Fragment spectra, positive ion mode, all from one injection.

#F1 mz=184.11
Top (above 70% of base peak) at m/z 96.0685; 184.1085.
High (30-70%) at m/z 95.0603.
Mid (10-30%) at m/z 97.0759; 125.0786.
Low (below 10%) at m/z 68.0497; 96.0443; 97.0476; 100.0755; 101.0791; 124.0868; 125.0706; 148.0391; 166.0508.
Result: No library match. Formula: undetermined. Low-mass fragments fit 68.0497 C4H6N+. It comes off at 5.9 min.

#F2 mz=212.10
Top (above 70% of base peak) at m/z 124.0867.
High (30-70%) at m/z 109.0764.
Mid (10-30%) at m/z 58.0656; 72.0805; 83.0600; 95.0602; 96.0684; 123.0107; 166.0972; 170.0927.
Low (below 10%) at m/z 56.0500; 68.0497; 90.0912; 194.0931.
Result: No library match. Formula: undetermined. Low-mass fragments fit 170.0927 C7H12N3O2+, 90.0912 C4H12NO+, 83.0600 C4H7N2+, 72.0805 C4H10N+, 68.0497 C4H6N+. It comes off at 5.9 min.

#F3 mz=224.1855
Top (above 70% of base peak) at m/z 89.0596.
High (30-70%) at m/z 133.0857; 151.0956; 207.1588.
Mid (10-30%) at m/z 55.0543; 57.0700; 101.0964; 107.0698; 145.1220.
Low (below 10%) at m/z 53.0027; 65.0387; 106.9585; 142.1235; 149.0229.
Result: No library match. Formula: undetermined. Low-mass fragments fit 107.0698 C4H11O3+. It comes off at 5.9 min.

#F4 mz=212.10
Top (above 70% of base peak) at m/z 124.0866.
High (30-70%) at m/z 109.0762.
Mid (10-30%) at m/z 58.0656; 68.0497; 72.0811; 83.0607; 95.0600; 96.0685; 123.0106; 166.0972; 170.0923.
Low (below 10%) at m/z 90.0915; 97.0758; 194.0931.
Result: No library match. Formula: undetermined. Low-mass fragments fit 170.0923 C7H12N3O2+, 97.0758 C5H9N2+, 90.0915 C4H12NO+, 83.0607 C4H7N2+, 72.0811 C4H10N+, 68.0497 C4H6N+, 58.0656 C3H8N+. It comes off at 5.8 min.

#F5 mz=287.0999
Top (above 70% of base peak) at m/z 287.1002.
Mid (10-30%) at m/z 69.0701; 85.0287; 111.1167; 123.0522; 270.0733.
Low (below 10%) at m/z 53.0023; 84.0444; 86.0316; 128.0699; 151.0465; 152.0321; 196.9270; 242.0793.
Result: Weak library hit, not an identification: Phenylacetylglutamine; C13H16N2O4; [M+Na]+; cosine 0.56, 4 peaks. Formula: undetermined. Low-mass fragments fit 85.0287 C4H5O2+, 84.0444 C4H6NO+, 69.0701 C5H9+. It comes off at 5.8 min.

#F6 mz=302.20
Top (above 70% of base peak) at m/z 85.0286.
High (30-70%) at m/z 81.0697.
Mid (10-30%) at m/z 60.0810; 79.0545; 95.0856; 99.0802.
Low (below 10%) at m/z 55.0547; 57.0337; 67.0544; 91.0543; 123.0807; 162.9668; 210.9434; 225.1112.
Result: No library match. Formula: undetermined. Low-mass fragments fit 99.0802 C6H11O+, 95.0856 C7H11+, 91.0543 C7H7+, 85.0286 C4H5O2+, 81.0697 C6H9+, 79.0545 C6H7+, 67.0544 C5H7+, 60.0810 C3H10N+. Possible markers: 85.0286 (the acylcarnitine marker). It comes off at 5.9 min.

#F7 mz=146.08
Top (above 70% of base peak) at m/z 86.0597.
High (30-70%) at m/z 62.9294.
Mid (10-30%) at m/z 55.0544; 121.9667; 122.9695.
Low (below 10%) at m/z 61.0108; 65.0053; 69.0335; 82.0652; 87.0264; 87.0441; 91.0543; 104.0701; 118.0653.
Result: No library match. Formula: undetermined. Low-mass fragments fit 87.0441 C4H7O2+, 86.0597 C4H8NO+, 82.0652 C5H8N+, 69.0335 C4H5O+, 55.0544 C4H7+. It comes off at 5.9 min.

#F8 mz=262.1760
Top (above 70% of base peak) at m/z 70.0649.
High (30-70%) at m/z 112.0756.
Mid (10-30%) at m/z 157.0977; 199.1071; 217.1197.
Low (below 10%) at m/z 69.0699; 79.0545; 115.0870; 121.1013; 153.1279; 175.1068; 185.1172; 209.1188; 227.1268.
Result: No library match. Formula: undetermined. Low-mass fragments fit 121.1013 C9H13+, 115.0870 C5H11N2O+, 112.0756 C6H10NO+, 79.0545 C6H7+, 70.0649 C4H8N+, 69.0699 C5H9+. Possible markers: 70.0649 (proline immonium). It comes off at 5.9 min.

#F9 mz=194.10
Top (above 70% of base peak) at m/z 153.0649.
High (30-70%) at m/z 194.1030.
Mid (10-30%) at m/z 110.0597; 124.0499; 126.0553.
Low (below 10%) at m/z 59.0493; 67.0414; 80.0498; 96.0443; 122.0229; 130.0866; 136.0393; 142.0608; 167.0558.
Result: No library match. Formula: undetermined. It comes off at 5.9 min.

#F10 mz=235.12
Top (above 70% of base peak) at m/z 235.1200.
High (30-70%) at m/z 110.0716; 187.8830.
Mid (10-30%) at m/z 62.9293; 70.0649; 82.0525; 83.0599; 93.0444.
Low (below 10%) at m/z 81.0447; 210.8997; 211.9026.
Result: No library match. Formula: undetermined. Low-mass fragments fit 110.0716 C5H8N3+, 93.0444 C5H5N2+, 83.0599 C4H7N2+, 81.0447 C4H5N2+, 70.0649 C4H8N+. Possible markers: 110.0716 (histidine immonium), 70.0649 (proline immonium). It comes off at 5.8 min.

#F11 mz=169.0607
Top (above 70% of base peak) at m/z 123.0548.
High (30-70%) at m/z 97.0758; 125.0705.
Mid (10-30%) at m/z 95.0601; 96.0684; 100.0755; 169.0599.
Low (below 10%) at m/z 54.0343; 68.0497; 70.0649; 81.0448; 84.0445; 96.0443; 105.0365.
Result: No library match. Formula: undetermined. Low-mass fragments fit 125.0705 C6H9N2O+, 97.0758 C5H9N2+, 95.0601 C5H7N2+, 84.0445 C4H6NO+, 81.0448 C4H5N2+, 70.0649 C4H8N+. It comes off at 5.8 min.

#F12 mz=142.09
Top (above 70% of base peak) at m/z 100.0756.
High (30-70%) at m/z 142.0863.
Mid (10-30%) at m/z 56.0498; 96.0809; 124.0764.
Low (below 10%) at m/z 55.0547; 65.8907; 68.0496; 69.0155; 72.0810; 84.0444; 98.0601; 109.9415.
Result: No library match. Formula: undetermined. It comes off at 5.9 min.

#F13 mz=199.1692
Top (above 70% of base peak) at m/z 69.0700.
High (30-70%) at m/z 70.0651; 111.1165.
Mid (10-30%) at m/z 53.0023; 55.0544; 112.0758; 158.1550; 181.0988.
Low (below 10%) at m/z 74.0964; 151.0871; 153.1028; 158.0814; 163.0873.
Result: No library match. Formula: undetermined. Low-mass fragments fit 111.1165 C8H15+, 69.0700 C5H9+, 55.0544 C4H7+. It comes off at 5.9 min.

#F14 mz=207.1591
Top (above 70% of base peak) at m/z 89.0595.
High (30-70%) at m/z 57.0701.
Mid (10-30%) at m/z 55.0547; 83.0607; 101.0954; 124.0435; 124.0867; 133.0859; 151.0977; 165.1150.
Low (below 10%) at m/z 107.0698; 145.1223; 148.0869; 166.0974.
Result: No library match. Formula: undetermined. Low-mass fragments fit 151.0977 C7H11N4+, 148.0869 C8H10N3+, 145.1223 C8H17O2+, 133.0859 C6H13O3+, 124.0867 C6H10N3+, 107.0698 C4H11O3+, 89.0595 C4H9O2+, 83.0607 C4H7N2+, 57.0701 C4H9+. Possible markers: 133.0859 (polyethylene glycol unit), 89.0595 (polyethylene glycol unit). It comes off at 5.9 min.

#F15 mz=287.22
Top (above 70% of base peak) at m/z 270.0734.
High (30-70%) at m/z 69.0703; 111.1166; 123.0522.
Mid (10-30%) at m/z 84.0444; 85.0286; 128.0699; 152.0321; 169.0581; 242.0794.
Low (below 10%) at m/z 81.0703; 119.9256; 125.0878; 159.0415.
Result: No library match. Formula: undetermined. Low-mass fragments fit 111.1166 C8H15+, 85.0286 C4H5O2+, 84.0444 C4H6NO+, 81.0703 C6H9+, 69.0703 C5H9+. It comes off at 5.9 min.

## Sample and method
Species: Homo sapiens
Mass spectrometer: Q Exactive
Method: pHILIC, Q Exactive, positive mode MS/MS
Clinical group: resistant hypertension patients
Smoking: NonSmoker
Material: urine
Extract: chloroform/methanol/water (1:3:1)
Project: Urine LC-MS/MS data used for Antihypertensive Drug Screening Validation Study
